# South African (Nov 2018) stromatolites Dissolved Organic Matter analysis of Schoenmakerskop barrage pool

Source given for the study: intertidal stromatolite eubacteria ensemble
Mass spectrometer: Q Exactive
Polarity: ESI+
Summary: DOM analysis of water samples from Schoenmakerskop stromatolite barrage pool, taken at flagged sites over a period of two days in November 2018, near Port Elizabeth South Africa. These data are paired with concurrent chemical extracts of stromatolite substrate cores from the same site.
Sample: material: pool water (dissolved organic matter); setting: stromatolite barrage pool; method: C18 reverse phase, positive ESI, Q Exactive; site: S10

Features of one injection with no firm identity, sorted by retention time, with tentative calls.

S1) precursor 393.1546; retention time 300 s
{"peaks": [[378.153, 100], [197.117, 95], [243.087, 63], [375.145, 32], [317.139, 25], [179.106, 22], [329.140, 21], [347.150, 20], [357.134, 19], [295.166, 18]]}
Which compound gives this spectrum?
C20H25O8+; most likely C20H24O8 as [M+H]+. No structure assigned.
Peak assignments: 179.106 C11H15O2+; 197.117 C11H17O3+; 243.087 C11H15O6+; 357.134 C20H21O6+ (loss of 2 H2O)

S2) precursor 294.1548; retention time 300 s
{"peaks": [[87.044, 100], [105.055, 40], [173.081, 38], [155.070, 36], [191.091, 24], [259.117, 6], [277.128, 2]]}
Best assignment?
[M+NH4]+ of C12H20O7; best candidate, uncertain: 3R-[3R-(3R-Hydroxybutyryloxy)-butyryloxy)buteric acid, CC(O)CC(=O)OC(C)CC(=O)OC(C)CC(=O)O. Likely class: Carboxylic acids and derivatives.
Chance of each structure for C12H20O7 [M+NH4]+: 3R-[3R-(3R-Hydroxybutyryloxy)-butyryloxy)buteric acid, CC(O)CC(=O)OC(C)CC(=O)OC(C)CC(=O)O (0.70); something else (0.30)
Peak assignments: 87.044 C4H7O2+; 105.055 C4H9O3+; 155.070 C8H11O3+; 173.081 C8H13O4+; 191.091 C8H15O5+; 259.117 C12H19O6+ (loss of H2O + NH3)

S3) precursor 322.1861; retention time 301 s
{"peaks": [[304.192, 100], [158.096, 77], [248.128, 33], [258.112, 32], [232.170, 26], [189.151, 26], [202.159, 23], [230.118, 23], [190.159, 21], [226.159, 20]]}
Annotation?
Unknown.
